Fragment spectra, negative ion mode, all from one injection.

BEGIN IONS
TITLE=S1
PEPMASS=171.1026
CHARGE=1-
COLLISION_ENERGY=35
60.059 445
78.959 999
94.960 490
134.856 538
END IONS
Ion formula C9H15O3-; adduct and structure open. Some main peaks are unassigned, so the spectrum may be mixed. RT 7.7 min.

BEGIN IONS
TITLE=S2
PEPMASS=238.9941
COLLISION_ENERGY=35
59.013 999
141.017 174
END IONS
Probably not a sample metabolite as such: salt cluster ion, C4H9O8PNa-. Estimated probability 0.97. RT 7.7 min.

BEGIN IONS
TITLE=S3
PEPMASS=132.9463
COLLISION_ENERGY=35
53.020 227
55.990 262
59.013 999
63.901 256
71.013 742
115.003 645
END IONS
No formula scored well. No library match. RT 7.6 min.

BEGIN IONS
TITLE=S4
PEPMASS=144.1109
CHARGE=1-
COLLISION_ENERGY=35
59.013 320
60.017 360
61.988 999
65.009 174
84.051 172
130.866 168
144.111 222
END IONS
Ion formula C8H15O2-; adduct and structure open. What was isolated is the M+1 isotope of that ion. RT 7.6 min.

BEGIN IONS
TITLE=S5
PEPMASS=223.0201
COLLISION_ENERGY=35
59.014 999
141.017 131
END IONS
Probably not a sample metabolite as such: salt cluster ion, C6H9O6Na2-. A better scan would help confirm this. Estimated probability 0.95. RT 7.7 min.

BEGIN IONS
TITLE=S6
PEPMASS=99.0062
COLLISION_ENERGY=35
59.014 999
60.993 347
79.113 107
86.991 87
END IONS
Probably not a sample metabolite as such: salt cluster ion, C2H4O3Na-. A better scan would help confirm this. Estimated probability 0.95. RT 7.8 min.

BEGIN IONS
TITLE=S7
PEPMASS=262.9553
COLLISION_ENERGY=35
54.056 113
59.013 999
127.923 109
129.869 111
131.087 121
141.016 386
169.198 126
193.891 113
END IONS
Probably not a sample metabolite as such: salt cluster ion, C4H6O8ClNa2-. Estimated probability 0.97. RT 7.8 min.

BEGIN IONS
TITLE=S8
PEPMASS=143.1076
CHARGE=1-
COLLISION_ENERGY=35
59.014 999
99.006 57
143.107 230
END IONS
C8H15O2-; most likely C8H16O2 as [M-H]-. No structure assigned. A better scan would help confirm this. Estimated probability 0.79. RT 7.8 min.
Assigned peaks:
  59.014: C2H3O2- (loss of C6H12)
  143.107: precursor
Structure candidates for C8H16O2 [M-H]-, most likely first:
  octanoate, CCCCCCCC(=O)O, p=0.25
  Hexyl acetate, CCCCCCOC(C)=O, p=0.05
  none of these, p=0.70

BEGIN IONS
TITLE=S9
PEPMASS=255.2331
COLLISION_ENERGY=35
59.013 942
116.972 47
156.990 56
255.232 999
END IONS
C16H31O2-; most likely C16H32O2 as [M-H]-. No structure assigned. Estimated probability 0.79. RT 7.7 min.
Assigned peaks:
  59.013: C2H3O2-
  255.232: precursor
Structure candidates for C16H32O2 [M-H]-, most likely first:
  Palmitic acid, CCCCCCCCCCCCCCCC(=O)O, p=0.35
  Tetradecyl acetate, CCCCCCCCCCCCCCOC(C)=O, p=0.11
  none of these, p=0.54

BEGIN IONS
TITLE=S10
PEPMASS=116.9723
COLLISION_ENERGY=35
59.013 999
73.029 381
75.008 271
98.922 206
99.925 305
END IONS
No formula scored well. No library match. RT 7.7 min.

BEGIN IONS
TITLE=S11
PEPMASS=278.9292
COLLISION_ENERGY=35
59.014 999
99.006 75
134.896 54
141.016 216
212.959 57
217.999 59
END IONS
Probably not a sample metabolite as such: salt cluster ion, C4H6O8ClNaK-. Estimated probability 0.97. RT 7.8 min.

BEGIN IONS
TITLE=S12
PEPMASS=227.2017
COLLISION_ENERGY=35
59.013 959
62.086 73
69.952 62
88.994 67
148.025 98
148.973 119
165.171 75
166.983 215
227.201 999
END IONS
C14H27O2-; most likely C14H28O2 as [M-H]-. No structure assigned. A better scan would help confirm this. Estimated probability 0.89. RT 7.7 min.
Assigned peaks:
  59.013: C2H3O2-
  227.201: precursor
Structure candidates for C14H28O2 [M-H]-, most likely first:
  Dodecyl acetate, CCCCCCCCCCCCOC(C)=O, p=0.14
  none of these, p=0.86

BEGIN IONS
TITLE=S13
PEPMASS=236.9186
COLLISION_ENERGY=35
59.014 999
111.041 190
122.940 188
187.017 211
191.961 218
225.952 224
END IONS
Tentative composition C7H3Cl2O3S-. RT 7.8 min.

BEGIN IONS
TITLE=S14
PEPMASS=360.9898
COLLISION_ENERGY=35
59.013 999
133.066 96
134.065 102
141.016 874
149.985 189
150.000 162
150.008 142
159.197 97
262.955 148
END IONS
Probably not a sample metabolite as such: salt cluster ion, C6H13O11PNa3-. Estimated probability 0.93. The spectrum may be mixed. RT 7.6 min.

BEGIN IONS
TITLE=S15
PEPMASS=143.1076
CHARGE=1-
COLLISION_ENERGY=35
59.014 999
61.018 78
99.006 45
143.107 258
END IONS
C8H15O2-; most likely C8H16O2 as [M-H]-. No structure assigned. Estimated probability 0.84. RT 7.7 min.
Assigned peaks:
  59.014: C2H3O2- (loss of C6H12)
  143.107: precursor
Structure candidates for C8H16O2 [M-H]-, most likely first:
  octanoate, CCCCCCCC(=O)O, p=0.27
  Hexyl acetate, CCCCCCOC(C)=O, p=0.06
  none of these, p=0.67

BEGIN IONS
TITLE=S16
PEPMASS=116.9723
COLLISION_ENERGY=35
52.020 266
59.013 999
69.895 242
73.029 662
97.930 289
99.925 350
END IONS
No formula scored well. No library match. RT 7.8 min.

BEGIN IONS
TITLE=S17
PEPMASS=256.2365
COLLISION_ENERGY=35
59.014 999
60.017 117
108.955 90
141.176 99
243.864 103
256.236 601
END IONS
C16H31O2-; most likely C16H32O2 as [M-H]-. No structure assigned. What was isolated is the M+1 isotope of that ion. Estimated probability 0.74. RT 7.8 min.

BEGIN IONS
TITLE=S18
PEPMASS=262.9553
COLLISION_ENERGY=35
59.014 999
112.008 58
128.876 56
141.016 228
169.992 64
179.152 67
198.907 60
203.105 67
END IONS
Probably not a sample metabolite as such: salt cluster ion, C4H6O8ClNa2-. A better scan would help confirm this. Estimated probability 0.95. RT 7.7 min.

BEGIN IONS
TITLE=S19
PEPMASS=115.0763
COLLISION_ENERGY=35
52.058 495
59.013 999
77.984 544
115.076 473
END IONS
Ion formula C6H11O2-; adduct and structure open. The spectrum may be mixed. RT 7.7 min.

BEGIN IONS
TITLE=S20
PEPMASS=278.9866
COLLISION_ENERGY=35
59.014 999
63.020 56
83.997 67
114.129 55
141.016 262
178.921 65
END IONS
Probably not a sample metabolite as such: salt cluster ion, C4H10O9PNa2-. A better scan would help confirm this. Estimated probability 0.95. The spectrum may be mixed. RT 7.7 min.

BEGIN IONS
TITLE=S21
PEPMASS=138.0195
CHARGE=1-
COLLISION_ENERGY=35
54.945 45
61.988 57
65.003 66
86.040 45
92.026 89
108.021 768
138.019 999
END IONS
C6H4NO3-; most likely C6H5NO3 as [M-H]-. No structure assigned. RT 7.7 min.

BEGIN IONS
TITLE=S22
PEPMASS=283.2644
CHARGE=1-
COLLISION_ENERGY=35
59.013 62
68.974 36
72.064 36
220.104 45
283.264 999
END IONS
Ion formula C18H35O2-; adduct and structure open. RT 7.7 min.

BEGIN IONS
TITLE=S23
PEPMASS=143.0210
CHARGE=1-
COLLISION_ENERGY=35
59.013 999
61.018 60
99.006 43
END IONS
Tentative composition C3H3N4O3-. Estimated probability 0.58. The spectrum may be mixed. RT 7.7 min.

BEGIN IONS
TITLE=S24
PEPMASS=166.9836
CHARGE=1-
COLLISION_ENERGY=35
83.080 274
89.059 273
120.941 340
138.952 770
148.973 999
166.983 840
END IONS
Likely inorganic or metal-containing ion. Estimated probability 0.65. RT 7.8 min.

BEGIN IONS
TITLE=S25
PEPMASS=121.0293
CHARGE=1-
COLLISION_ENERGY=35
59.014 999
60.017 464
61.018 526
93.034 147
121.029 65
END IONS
C7H5O2-; most likely C7H6O2 as [M-H]-. No structure assigned. RT 7.8 min.

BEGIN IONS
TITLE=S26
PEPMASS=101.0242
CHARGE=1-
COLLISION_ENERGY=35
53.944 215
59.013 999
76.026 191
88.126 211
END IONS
Tentative composition C4H5O3-. Estimated probability 0.68. The spectrum may be mixed. RT 7.8 min.
Assigned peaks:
  59.013: C2H3O2- (loss of C2H2O)

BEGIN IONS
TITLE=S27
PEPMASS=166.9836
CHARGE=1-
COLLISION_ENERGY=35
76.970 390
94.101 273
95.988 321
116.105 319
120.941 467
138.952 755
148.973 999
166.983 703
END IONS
Likely inorganic or metal-containing ion. Estimated probability 0.80. RT 7.7 min.

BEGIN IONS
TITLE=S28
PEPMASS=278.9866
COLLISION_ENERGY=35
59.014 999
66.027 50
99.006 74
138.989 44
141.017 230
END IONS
Probably not a sample metabolite as such: salt cluster ion, C4H10O9PNa2-. Estimated probability 0.97. The spectrum may be mixed. RT 7.6 min.

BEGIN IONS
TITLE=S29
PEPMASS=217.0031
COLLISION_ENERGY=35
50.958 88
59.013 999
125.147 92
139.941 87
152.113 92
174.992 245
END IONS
Mass differences fit C2H2O to 174.992. Candidate ion formulas, none certain: C4H11O6P2- 0.10. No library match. RT 7.7 min.

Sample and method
Organism: Vibrio cholerae
Instrument: Thermo Fusion Orbitrap
Method: hilic neg
Material: bacterial cells
Strain: N16961 background
Sample: sample source: Bacterial origin; factor: mutanat
Dataset: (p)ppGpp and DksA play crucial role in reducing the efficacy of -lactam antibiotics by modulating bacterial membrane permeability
